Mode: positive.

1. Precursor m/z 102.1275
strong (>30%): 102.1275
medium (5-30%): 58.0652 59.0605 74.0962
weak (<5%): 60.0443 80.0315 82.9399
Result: The ion is C6H16N+. RT = 12.6 min

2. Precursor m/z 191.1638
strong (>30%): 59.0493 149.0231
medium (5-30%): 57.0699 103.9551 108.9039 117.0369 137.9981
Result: C10H23O3+; most likely C10H22O3 as [M+H]+. No structure assigned. Some main peaks are unassigned, so the spectrum may be mixed. RT = 12.6 min

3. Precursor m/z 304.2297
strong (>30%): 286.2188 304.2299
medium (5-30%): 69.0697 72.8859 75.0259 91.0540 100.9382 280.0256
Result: Best ion formula, uncertain: C16H34NO2S+. A better scan would help confirm this. RT = 12.6 min.
Structure candidates for C16H33NO2S [M+H]+, most likely first: 4-[[methyl(9-sulfanylnonyl)amino]methyl]oxan-4-ol, CN(CCCCCCCCCS)CC1(O)CCOCC1 (0.18); other (0.82)
Peak assignments: 69.0697 = C5H9+; 75.0259 = C3H7S+; 91.0540 = C7H7+; 286.2188 = C16H32NOS+ loss of H2O; 304.2299 = precursor

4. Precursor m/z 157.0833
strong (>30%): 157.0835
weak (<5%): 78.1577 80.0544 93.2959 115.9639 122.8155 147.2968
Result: The ion is C6H14NaO3+. Another ion of the same compound would help confirm this. RT = 12.6 min

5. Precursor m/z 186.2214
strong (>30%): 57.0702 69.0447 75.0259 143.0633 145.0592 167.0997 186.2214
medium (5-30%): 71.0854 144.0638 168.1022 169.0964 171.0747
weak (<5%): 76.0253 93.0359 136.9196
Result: Best ion formula, uncertain: C12H28N+. A better scan would help confirm this. Some main peaks are unassigned, so the spectrum may be mixed. RT = 12.7 min

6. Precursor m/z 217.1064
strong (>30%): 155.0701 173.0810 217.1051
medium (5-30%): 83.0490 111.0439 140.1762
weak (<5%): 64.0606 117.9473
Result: By mass alone: 155.0701 C8H11O3+, 111.0439 C6H7O2+, 83.0490 C5H7O+. Formula candidates: C10H17O5+ (score 0.41, explains 78%). RT = 12.7 min

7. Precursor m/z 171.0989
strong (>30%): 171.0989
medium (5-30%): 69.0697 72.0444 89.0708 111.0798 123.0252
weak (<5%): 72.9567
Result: The ion is C7H16NaO3+. Another ion of the same compound would help confirm this. RT = 12.7 min

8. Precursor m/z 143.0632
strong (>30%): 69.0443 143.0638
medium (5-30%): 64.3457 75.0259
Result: C6H11N2S+; most likely C6H10N2S as [M+H]+. No structure assigned. RT = 12.8 min.
Structure candidates for C6H10N2S [M+H]+, most likely first: 3-imidazol-1-ylpropane-1-thiol, SCCCn1ccnc1 (0.15); other (0.85)
Peak assignments: 69.0443 = C3H5N2+ loss of C3H6S; 75.0259 = C3H7S+ loss of C3H4N2; 143.0638 = precursor

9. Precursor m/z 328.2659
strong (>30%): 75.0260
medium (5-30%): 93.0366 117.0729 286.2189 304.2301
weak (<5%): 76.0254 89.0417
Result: Neutral losses: C3H6 to 286.2189. Formula candidates: C19H38NOS+ (score 0.83, explains 74%). If right, neutral C19H37NOS, [M+H]+. If C19H38NOS+: fragment formulas: 286.2189 C16H32NOS+, 117.0729 C6H13S+, 93.0366 C3H9OS+, 75.0260 C3H7S+. RT = 12.8 min

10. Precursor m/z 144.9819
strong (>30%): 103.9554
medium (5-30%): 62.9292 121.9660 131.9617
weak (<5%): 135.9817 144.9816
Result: Reads as inorganic or metal-containing ion. RT = 12.9 min

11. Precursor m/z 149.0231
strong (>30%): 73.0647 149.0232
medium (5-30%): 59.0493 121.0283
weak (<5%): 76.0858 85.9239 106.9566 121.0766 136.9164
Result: Best ion formula, uncertain: C8H5O3+. A better scan would help confirm this. RT = 12.9 min

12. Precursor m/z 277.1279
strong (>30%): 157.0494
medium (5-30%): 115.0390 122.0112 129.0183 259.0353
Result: Likely Triethyl citrate, CCOC(=O)CC(O)(CC(=O)OCC)C(=O)OCC (C12H20O7, [M+H]+). Class: Carboxylic acids and derivatives. RT = 13.0 min.
Structure candidates for C12H20O7 [M+H]+, most likely first: Triethyl citrate, CCOC(=O)CC(O)(CC(=O)OCC)C(=O)OCC (0.90); triethyl 1-hydroxypropane-1,2,3-tricarboxylate, CCOC(=O)CC(C(=O)OCC)C(O)C(=O)OCC (0.04); other (0.06)
Peak assignments: 115.0390 = C5H7O3+ loss of C7H14O4; 129.0183 = C5H5O4+ loss of C7H16O3; 157.0494 = C7H9O4+ loss of C5H12O3

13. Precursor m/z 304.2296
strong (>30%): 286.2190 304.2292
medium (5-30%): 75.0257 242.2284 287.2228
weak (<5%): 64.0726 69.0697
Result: Best ion formula, uncertain: C16H34NO2S+. A better scan would help confirm this. RT = 13.0 min.
Structure candidates for C16H33NO2S [M+H]+, most likely first: 4-[[methyl(9-sulfanylnonyl)amino]methyl]oxan-4-ol, CN(CCCCCCCCCS)CC1(O)CCOCC1 (0.14); other (0.86)
Peak assignments: 69.0697 = C5H9+; 75.0257 = C3H7S+; 286.2190 = C16H32NOS+ loss of H2O; 304.2292 = precursor

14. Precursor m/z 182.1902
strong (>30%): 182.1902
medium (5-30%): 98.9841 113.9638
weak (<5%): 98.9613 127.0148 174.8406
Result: Best ion formula, uncertain: C12H24N+. RT = 13.1 min

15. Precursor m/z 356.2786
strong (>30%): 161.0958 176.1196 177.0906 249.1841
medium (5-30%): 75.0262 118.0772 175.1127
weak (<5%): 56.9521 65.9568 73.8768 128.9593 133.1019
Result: Tentatively 1,4-bis(2-tert-butylperoxypropan-2-yl)benzene, CC(C)(C)OOC(C)(C)c1ccc(C(C)(C)OOC(C)(C)C)cc1 (C20H34O4, [M+NH4]+). RT = 13.1 min.
Structure candidates for C20H34O4 [M+NH4]+, most likely first: 1,4-bis(2-tert-butylperoxypropan-2-yl)benzene, CC(C)(C)OOC(C)(C)c1ccc(C(C)(C)OOC(C)(C)C)cc1 (0.56); other (0.44)
Peak assignments: 118.0772 = C9H10+•; 133.1019 = C10H13+; 161.0958 = C11H13O+ loss of C9H25NO3; 176.1196 = C12H16O+•; 177.0906 = C11H13O2+ loss of C9H25NO2

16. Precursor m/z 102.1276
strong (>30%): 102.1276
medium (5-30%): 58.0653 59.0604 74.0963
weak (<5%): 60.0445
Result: The ion is C6H16N+. RT = 13.1 min

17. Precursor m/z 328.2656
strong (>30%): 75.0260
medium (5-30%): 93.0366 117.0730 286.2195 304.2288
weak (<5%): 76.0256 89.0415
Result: Neutral losses: C3H6 to 286.2195. Formula candidates: C19H38NOS+ (score 0.34, explains 78%). RT = 13.1 min

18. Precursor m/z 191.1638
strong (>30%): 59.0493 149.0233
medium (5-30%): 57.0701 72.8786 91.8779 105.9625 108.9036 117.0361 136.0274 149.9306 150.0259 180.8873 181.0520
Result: Best ion formula, uncertain: C10H23O3+. A better scan would help confirm this. Some main peaks are unassigned, so the spectrum may be mixed. RT = 13.1 min

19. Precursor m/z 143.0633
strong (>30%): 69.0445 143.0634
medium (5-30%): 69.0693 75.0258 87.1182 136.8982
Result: C6H11N2S+; most likely C6H10N2S as [M+H]+. No structure assigned. RT = 13.2 min.
Structure candidates for C6H10N2S [M+H]+, most likely first: 3-imidazol-1-ylpropane-1-thiol, SCCCn1ccnc1 (0.14); 1-imidazol-1-ylpropane-2-thiol, CC(S)Cn1ccnc1 (0.06); 2-pyrazol-1-ylpropane-2-thiol, CC(C)(S)n1cccn1 (0.05); other (0.75)
Peak assignments: 69.0445 = C3H5N2+ loss of C3H6S; 69.0693 = C5H9+ loss of CH2N2S; 75.0258 = C3H7S+ loss of C3H4N2; 143.0634 = precursor

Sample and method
Organisms in the study include: Aspergillaceae sp., Meruliaceae sp.
Instrument: Q Exactive Plus
Preparation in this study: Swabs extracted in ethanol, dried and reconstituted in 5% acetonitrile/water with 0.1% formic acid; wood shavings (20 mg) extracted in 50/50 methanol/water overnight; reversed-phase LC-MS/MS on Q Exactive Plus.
Sample: extract: ethanol swab extract; method: reverse phase LC-MS/MS, Q Exactive Plus; material: surface swab of wetted wood coupon (microbial growth)
Data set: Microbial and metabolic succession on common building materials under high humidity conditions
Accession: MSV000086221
